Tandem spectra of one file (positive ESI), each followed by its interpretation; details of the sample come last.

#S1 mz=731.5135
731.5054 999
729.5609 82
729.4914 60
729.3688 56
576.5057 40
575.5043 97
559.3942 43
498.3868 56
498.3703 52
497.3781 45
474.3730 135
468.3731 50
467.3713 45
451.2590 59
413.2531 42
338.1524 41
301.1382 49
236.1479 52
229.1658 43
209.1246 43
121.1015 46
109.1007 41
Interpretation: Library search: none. No formula scored well. Low-mass fragments fit 121.1015 C9H13+, 109.1007 C8H13+. Observed at 11.8 min.

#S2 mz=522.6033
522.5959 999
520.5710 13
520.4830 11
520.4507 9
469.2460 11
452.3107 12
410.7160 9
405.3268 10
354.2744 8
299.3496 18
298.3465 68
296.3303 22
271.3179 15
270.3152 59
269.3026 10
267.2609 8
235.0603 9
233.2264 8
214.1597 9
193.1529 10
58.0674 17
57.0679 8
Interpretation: The ion is C36H76N+. Observed at 11.9 min.

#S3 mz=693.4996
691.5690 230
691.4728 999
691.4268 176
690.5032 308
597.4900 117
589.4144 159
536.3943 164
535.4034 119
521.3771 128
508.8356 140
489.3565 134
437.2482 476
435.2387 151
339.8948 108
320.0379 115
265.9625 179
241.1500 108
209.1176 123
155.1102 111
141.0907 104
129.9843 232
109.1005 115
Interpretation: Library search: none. No formula scored well. Low-mass fragments fit 109.1005 C8H13+. Observed at 12.0 min.

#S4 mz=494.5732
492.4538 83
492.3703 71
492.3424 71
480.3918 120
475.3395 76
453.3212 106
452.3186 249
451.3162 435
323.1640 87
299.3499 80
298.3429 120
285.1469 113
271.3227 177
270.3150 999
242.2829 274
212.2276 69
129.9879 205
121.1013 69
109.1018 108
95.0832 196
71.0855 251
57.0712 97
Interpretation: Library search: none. No formula scored well. Low-mass fragments fit 121.1013 C9H13+, 109.1018 C8H13+, 71.0855 C5H11+. Observed at 12.0 min.

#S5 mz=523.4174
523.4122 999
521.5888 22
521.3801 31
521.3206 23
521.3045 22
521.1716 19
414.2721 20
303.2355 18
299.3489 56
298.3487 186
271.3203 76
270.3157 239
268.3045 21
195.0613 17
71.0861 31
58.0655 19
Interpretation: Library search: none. No formula scored well. Low-mass fragments fit 71.0861 C5H11+, 58.0655 C3H8N+. Observed at 12.2 min.

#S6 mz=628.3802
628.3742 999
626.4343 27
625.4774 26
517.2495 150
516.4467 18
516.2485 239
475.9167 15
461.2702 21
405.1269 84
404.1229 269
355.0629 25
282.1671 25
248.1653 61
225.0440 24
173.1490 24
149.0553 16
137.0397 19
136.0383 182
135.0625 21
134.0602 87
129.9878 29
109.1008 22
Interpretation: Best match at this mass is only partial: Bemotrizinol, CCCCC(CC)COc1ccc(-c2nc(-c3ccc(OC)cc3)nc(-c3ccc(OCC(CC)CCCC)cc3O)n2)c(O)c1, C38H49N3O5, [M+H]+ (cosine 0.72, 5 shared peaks). No formula scored well. Low-mass fragments fit 109.1008 C8H13+. Observed at 12.2 min.

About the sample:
Source: Stachybotrys
Acquired on: Xevo G2 Q-Tof
Project: Stachybotrys at
